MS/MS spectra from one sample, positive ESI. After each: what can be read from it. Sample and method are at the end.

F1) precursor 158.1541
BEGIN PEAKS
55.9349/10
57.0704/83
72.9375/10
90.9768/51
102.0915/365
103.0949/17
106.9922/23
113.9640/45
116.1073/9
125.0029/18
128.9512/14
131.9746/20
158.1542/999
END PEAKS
Likely formula C9H19NO ([M+H]+, ion C9H20NO+). Observed at 247 s.
Annotated peaks: m/z 57.0704 C4H9+ | m/z 102.0915 C5H12NO+ (C4H8 lost) | m/z 158.1542 precursor
Structure candidates for C9H19NO [M+H]+, most likely first: N-(2-methylpropyl)pentanamide, CCCCC(=O)NCC(C)C, p=0.11 | 3-methyl-N-(2-methylpropyl)butanamide, CC(C)CNC(=O)CC(C)C, p=0.08 | N,N-dibutylformamide, CCCCN(C=O)CCCC, p=0.04 | not listed, p=0.77

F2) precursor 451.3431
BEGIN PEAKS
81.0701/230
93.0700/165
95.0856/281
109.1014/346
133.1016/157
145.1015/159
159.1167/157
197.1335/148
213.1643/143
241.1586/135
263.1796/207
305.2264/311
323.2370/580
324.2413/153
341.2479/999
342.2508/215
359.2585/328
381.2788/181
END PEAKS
Likely formula C27H46O5 ([M+H]+, ion C27H47O5+). Likely class: Steroids and steroid derivatives. Observed at 247 s.
Annotated peaks: m/z 81.0701 C6H9+ | m/z 93.0700 C7H9+ | m/z 95.0856 C7H11+ | m/z 109.1014 C8H13+ | m/z 133.1016 C10H13+ | m/z 145.1015 C11H13+ | m/z 159.1167 C12H15+ | m/z 197.1335 C15H17+ | m/z 213.1643 C16H21+ | m/z 241.1586 C17H21O+ | m/z 381.2788 C26H37O2+ (CH10O3 lost)
Structure candidates for C27H46O5 [M+H]+, most likely first: CC(CC(O)CC(C)(C)O)C1CCC2C3C(=O)CC4CC(O)CCC4(C)C3CC(O)C12C (in silico), p=0.12 | not listed, p=0.88

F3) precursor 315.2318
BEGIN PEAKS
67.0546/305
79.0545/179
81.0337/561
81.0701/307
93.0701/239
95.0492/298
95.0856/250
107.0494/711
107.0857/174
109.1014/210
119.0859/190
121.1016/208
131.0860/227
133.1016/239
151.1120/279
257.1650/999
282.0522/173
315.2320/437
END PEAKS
Ion formula C21H31O2+; adduct and structure open. Observed at 248 s.
Annotated peaks: m/z 67.0546 C5H7+ | m/z 79.0545 C6H7+ | m/z 81.0337 C5H5O+ | m/z 81.0701 C6H9+ | m/z 93.0701 C7H9+ | m/z 95.0492 C6H7O+ | m/z 95.0856 C7H11+ | m/z 107.0494 C7H7O+ | m/z 107.0857 C8H11+ | m/z 109.1014 C8H13+ | m/z 119.0859 C9H11+ | m/z 121.1016 C9H13+ | m/z 131.0860 C10H11+ | m/z 133.1016 C10H13+ | m/z 151.1120 C10H15O+ | m/z 315.2320 precursor

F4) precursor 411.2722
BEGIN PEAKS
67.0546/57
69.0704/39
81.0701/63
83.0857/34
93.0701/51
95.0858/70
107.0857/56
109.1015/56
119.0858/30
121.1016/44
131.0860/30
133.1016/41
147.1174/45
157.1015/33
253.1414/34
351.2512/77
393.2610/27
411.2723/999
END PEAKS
Tentative composition C21H40NaO6+. This ion alone may not settle the call. Observed at 248 s.
Annotated peaks: m/z 67.0546 C5H7+ | m/z 69.0704 C5H9+ | m/z 81.0701 C6H9+ | m/z 83.0857 C6H11+ | m/z 93.0701 C7H9+ | m/z 95.0858 C7H11+ | m/z 107.0857 C8H11+ | m/z 109.1015 C8H13+ | m/z 119.0858 C9H11+ | m/z 121.1016 C9H13+ | m/z 131.0860 C10H11+ | m/z 133.1016 C10H13+ | m/z 147.1174 C11H15+ | m/z 157.1015 C12H13+ | m/z 253.1414 C12H22NaO4+ | m/z 351.2512 C19H36NaO4+ (C2H4O2 lost) | m/z 393.2610 C21H38NaO5+ (H2O lost) | m/z 411.2723 precursor

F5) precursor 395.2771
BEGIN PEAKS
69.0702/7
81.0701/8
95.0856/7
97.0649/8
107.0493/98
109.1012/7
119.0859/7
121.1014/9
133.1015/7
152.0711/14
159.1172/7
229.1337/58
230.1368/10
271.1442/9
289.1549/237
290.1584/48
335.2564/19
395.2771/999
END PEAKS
By mass alone: 152.0711 C8H10NO2+, 107.0493 C7H7O+. No formula scored well. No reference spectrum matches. Observed at 249 s.

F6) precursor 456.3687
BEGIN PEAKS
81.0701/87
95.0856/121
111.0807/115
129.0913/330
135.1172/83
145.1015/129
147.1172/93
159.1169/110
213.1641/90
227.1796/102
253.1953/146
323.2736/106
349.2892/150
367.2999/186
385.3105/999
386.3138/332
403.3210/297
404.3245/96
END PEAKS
[M+NH4]+ of C26H46O5; a weak lead is CC(O)C(O)CCC(C)C1CCC2C3C(O)CC4CC(O)CCC4(C)C3CC(O)C12C or something close to it. Likely class: Steroids and steroid derivatives. Observed at 250 s.
Annotated peaks: m/z 81.0701 C6H9+ | m/z 95.0856 C7H11+ | m/z 111.0807 C7H11O+ | m/z 129.0913 C7H13O2+ | m/z 135.1172 C10H15+ | m/z 145.1015 C11H13+ | m/z 147.1172 C11H15+ | m/z 159.1169 C12H15+ | m/z 213.1641 C16H21+ | m/z 227.1796 C17H23+ | m/z 323.2736 C24H35+ | m/z 367.2999 C26H39O+ (H11NO4 lost) | m/z 385.3105 C26H41O2+ (H9NO3 lost) | m/z 403.3210 C26H43O3+ (2 H2O + NH3 lost)
Structure candidates for C26H46O5 [M+NH4]+, most likely first: CC(O)C(O)CCC(C)C1CCC2C3C(O)CC4CC(O)CCC4(C)C3CC(O)C12C, p=0.22 | CC(CCC(O)CCO)C1CCC2C3C(O)CC4CC(O)CCC4(C)C3CC(O)C12C, p=0.13 | not listed, p=0.65

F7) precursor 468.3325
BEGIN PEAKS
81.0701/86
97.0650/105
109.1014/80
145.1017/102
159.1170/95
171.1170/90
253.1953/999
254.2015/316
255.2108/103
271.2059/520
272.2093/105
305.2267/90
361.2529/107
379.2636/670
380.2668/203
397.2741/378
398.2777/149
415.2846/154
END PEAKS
Likely formula C26H42O6 ([M+NH4]+, ion C26H46NO6+). Likely class: Steroids and steroid derivatives. Observed at 251 s.
Annotated peaks: m/z 81.0701 C6H9+ | m/z 97.0650 C6H9O+ | m/z 109.1014 C8H13+ | m/z 145.1017 C11H13+ | m/z 159.1170 C12H15+ | m/z 171.1170 C13H15+ | m/z 253.1953 C19H25+ | m/z 255.2108 C19H27+ | m/z 305.2267 C23H29+ | m/z 379.2636 C26H35O2+ (H11NO4 lost) | m/z 397.2741 C26H37O3+ (H9NO3 lost) | m/z 415.2846 C26H39O4+ (2 H2O + NH3 lost)

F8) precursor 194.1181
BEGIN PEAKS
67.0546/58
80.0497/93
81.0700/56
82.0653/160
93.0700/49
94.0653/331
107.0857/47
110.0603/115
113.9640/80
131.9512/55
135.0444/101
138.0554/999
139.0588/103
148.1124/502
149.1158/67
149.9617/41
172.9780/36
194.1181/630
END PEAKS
Likely formula C11H15NO2 ([M+H]+, ion C11H16NO2+). Observed at 251 s.
Annotated peaks: m/z 67.0546 C5H7+ | m/z 80.0497 C5H6N+ | m/z 81.0700 C6H9+ | m/z 82.0653 C5H8N+ | m/z 93.0700 C7H9+ | m/z 94.0653 C6H8N+ | m/z 107.0857 C8H11+ (C3H5NO2 lost) | m/z 110.0603 C6H8NO+ (C5H8O lost) | m/z 135.0444 C8H7O2+ (C3H9N lost) | m/z 138.0554 C7H8NO2+ (C4H8 lost) | m/z 148.1124 C10H14N+ (CH2O2 lost) | m/z 194.1181 precursor

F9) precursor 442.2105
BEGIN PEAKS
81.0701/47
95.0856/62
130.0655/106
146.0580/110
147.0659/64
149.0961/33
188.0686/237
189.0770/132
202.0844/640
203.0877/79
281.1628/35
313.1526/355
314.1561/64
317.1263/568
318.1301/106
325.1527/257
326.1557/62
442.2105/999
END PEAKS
Likely formula C25H29N3O3 ([M+Na]+, ion C25H29N3NaO3+). Observed at 252 s.
Annotated peaks: m/z 81.0701 C6H9+ | m/z 95.0856 C7H11+ | m/z 130.0655 C9H8N+ | m/z 146.0580 C7H9NNaO+ | m/z 149.0961 C10H13O+ | m/z 188.0686 C9H11NNaO2+ | m/z 189.0770 C9H12NNaO2+• | m/z 202.0844 C10H13NNaO2+ | m/z 281.1628 C16H22N2NaO+ | m/z 313.1526 C16H22N2NaO3+ | m/z 317.1263 C18H18N2NaO2+ | m/z 325.1527 C17H22N2NaO3+ | m/z 442.2105 precursor

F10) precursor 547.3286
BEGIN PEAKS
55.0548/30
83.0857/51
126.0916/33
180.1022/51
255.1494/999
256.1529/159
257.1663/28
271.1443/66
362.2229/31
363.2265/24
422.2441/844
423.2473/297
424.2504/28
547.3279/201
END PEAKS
Likely formula C32H42N4O4 ([M+H]+, ion C32H43N4O4+). Likely class: Tetrapyrroles and derivatives. Observed at 252 s.
Annotated peaks: m/z 83.0857 C6H11+ | m/z 180.1022 C10H14NO2+ | m/z 255.1494 C16H19N2O+ | m/z 271.1443 C16H19N2O2+ | m/z 422.2441 C25H32N3O3+ | m/z 547.3279 precursor

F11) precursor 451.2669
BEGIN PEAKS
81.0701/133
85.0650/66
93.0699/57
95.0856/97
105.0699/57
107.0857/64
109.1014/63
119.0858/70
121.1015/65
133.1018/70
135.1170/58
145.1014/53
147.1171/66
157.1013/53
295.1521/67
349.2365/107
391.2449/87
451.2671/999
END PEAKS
By mass alone: 157.1013 C12H13+, 147.1171 C11H15+, 145.1014 C11H13+, 135.1170 C10H15+, 133.1018 C10H13+, 121.1015 C9H13+, 119.0858 C9H11+, 109.1014 C8H13+, 107.0857 C8H11+, 105.0699 C8H9+, 95.0856 C7H11+, 93.0699 C7H9+, 85.0650 C5H9O+, 81.0701 C6H9+. No formula scored well. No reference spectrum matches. Observed at 253 s.

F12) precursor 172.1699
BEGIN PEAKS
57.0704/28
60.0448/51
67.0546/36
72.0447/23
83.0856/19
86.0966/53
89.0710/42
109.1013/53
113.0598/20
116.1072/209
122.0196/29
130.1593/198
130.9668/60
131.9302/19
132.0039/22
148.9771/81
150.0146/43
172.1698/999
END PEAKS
Likely formula C10H21NO ([M+H]+, ion C10H22NO+). This scan alone may not settle the call. Observed at 253 s.
Annotated peaks: m/z 57.0704 C4H9+ | m/z 60.0448 C2H6NO+ | m/z 67.0546 C5H7+ | m/z 72.0447 C3H6NO+ | m/z 83.0856 C6H11+ (C4H11NO lost) | m/z 86.0966 C5H12N+ (C5H10O lost) | m/z 109.1013 C8H13+ (C2H9NO lost) | m/z 116.1072 C6H14NO+ (C4H8 lost) | m/z 130.1593 C8H20N+ (C2H2O lost) | m/z 172.1698 precursor

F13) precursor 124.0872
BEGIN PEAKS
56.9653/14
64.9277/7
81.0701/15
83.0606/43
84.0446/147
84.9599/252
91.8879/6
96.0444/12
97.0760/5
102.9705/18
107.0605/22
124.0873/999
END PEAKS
Tentative composition C6H10N3+. This spectrum alone may not be enough to confirm it. Observed at 254 s.

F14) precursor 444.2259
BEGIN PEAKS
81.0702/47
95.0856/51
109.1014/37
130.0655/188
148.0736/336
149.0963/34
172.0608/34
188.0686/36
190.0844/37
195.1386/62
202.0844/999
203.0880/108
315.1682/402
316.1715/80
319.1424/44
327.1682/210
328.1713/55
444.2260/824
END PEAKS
Tentative composition C25H31N3NaO3+. This scan alone may not settle the call. Observed at 256 s.
Annotated peaks: m/z 81.0702 C6H9+ | m/z 95.0856 C7H11+ | m/z 130.0655 C9H8N+ | m/z 148.0736 C7H11NNaO+ | m/z 195.1386 C12H19O2+ | m/z 202.0844 C10H13NNaO2+ | m/z 315.1682 C16H24N2NaO3+ | m/z 319.1424 C18H20N2NaO2+ | m/z 327.1682 C17H24N2NaO3+ | m/z 444.2260 precursor

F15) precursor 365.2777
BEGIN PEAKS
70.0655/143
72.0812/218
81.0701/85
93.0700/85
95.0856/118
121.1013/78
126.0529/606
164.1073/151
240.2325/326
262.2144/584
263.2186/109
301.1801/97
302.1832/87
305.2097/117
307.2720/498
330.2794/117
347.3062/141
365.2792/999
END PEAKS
Likely Lauramidopropyl betaine, CCCCCCCCCCCC(=O)NCCC[N+](C)(C)CC(=O)[O-] or a close isomer (C19H38N2O3, [M+Na]+). Observed at 256 s.
Annotated peaks: m/z 70.0655 C4H8N+ | m/z 72.0812 C4H10N+ | m/z 81.0701 C6H9+ | m/z 93.0700 C7H9+ | m/z 95.0856 C7H11+ | m/z 121.1013 C9H13+ | m/z 126.0529 C4H9NNaO2+ | m/z 164.1073 C10H14NO+ | m/z 240.2325 C15H30NO+ | m/z 262.2144 C15H29NNaO+ | m/z 305.2097 C17H30NaO3+ (C2H8N2 lost) | m/z 307.2720 C17H36N2NaO+ (C2H2O2 lost) | m/z 365.2792 precursor
Structure candidates for C19H38N2O3 [M+Na]+, most likely first: Lauramidopropyl betaine, CCCCCCCCCCCC(=O)NCCC[N+](C)(C)CC(=O)[O-], p=0.86 | not listed, p=0.14

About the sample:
Species: Homo sapiens
MS platform: Q Exactive
Preparation in this study: Feces extracted with methanol-water (1:1), sulfadimethoxine internal standard; reverse phase C18 LC, Q Exactive, electrospray positive mode.
Sample: material form: lyophilized; extract: methanol-water (1:1); method: Q Exactive, C18 reverse phase, positive mode; material: feces; treatment: omnivore diet
Dataset: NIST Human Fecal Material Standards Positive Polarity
